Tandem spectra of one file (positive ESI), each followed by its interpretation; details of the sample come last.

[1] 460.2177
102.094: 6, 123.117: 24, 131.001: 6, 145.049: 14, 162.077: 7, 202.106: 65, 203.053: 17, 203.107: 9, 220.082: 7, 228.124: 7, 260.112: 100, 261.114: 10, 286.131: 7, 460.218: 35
Best ion formula, uncertain: C21H34NO10+. Confidence 0.58. Retention time: 159 s.
Chance of each structure for C21H33NO10 [M+H]+: CC1(C)CC(OC(=O)CCC(=O)O)CC(C)(C)N1CCOC(=O)CCC(=O)OCC(=O)O (in silico) 0.11; other 0.89
Annotated peaks: 460.218 C21H34NO10+ precursor; 260.112 C11H18NO6+; 228.124 C11H18NO4+; 220.082 C8H14NO6+; 202.106 C9H16NO4+; 162.077 C6H12NO4+; 145.049 C6H9O4+; 123.117 C9H15+

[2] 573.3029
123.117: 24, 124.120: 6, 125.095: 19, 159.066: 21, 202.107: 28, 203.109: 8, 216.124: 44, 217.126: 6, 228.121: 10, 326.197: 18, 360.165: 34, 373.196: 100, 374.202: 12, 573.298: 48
Fragments with one fitting formula: 123.117 C9H15+. Formula: undetermined. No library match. Retention time: 237 s.

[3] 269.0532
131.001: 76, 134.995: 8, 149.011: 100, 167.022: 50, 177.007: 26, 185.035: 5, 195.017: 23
Reads as metal adduct ion. Confidence 0.70. Retention time: 244 s.

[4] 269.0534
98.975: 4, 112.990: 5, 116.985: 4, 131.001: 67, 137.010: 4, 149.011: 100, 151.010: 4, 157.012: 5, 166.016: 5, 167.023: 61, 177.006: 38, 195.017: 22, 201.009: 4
Reads as metal adduct ion. Confidence 0.70. Retention time: 117 s.

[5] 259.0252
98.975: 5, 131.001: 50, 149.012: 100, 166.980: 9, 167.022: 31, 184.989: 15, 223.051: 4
Reads as metal adduct ion. Confidence 0.82. Retention time: 152 s.

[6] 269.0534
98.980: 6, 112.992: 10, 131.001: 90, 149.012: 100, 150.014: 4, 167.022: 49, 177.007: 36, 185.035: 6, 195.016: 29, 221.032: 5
Reads as metal adduct ion. Confidence 0.70. Retention time: 87 s.

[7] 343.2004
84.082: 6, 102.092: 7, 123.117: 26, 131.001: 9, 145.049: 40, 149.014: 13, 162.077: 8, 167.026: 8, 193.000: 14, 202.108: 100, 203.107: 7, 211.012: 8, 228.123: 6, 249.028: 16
Fragments with one fitting formula: 123.117 C9H15+, 102.092 C5H12NO+. Formula: undetermined. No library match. Retention time: 174 s.

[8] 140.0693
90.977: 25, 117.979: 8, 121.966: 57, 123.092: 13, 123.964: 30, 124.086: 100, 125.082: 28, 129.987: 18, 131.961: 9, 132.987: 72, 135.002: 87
Formula: undetermined. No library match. Retention time: 675 s.

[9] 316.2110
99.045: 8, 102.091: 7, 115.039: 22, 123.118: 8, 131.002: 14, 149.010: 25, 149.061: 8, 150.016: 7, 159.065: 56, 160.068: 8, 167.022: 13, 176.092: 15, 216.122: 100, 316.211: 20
[M+H]+ of C16H29NO5; best candidate, uncertain: COC(=O)CCC(=O)OCCN1C(C)(C)CC(O)CC1(C)C. Confidence 0.61. Retention time: 92 s.
Chance of each structure for C16H29NO5 [M+H]+: COC(=O)CCC(=O)OCCN1C(C)(C)CC(O)CC1(C)C 0.61; C=C(CC(=O)OC)OOCCN1C(C)(C)CC(O)CC1(C)C 0.06; COC(=O)CCC(=O)OCCN1C(C)(C)CCC(O)C1(C)C 0.03; other 0.30
Annotated peaks: 316.211 C16H30NO5+ precursor; 216.122 C10H18NO4+; 176.092 C7H14NO4+; 159.065 C7H11O4+; 115.039 C5H7O3+; 102.091 C5H12NO+; 99.045 C5H7O2+

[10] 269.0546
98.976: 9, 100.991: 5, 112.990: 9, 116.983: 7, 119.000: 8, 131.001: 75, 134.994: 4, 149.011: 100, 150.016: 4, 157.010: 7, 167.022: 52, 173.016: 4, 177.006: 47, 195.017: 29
Reads as metal adduct ion. Confidence 0.70. Retention time: 54 s.

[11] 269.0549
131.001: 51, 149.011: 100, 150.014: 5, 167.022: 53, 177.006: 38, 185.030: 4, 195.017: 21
Reads as metal adduct ion. Confidence 0.70. Retention time: 148 s.

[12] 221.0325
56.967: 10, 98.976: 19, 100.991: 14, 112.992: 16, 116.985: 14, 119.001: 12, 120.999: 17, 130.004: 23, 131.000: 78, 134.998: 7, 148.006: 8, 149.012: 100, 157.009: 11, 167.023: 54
Probably not a sample metabolite as such: calcium adduct ion, CaC6H13O6+. Confidence 0.74. Retention time: 738 s.

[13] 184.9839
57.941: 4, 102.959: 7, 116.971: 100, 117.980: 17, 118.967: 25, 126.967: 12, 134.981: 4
Reads as inorganic or metal-containing ion. Confidence 0.80. Retention time: 597 s.

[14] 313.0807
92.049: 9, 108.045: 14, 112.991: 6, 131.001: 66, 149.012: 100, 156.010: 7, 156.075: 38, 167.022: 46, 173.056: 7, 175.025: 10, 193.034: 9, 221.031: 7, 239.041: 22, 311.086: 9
Reads as metal adduct ion. Confidence 0.83. Retention time: 242 s.

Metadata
MS platform: maXis
Study design: Global FoodOmics survey of thousands of food and beverage samples, ethanol-extracted and profiled by untargeted LC-MS/MS. It includes a cider fermentation time series of apple juice and skin sampled over fermentation days across orchards and apple varieties.
Method: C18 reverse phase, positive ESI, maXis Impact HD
Run type: blank
Data set: GFOP - Food - Plate1-26;28
Repository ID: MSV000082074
